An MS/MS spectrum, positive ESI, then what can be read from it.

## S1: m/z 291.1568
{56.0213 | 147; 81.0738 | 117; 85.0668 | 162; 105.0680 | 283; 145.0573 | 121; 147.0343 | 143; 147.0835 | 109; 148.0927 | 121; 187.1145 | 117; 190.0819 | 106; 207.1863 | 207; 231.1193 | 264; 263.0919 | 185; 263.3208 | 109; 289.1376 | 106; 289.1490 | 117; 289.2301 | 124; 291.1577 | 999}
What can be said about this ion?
Not annotated. Retention 6.7 min.

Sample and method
Source: Dictyotales
MS platform: UHPLC-ESI-MS qTof
Preparation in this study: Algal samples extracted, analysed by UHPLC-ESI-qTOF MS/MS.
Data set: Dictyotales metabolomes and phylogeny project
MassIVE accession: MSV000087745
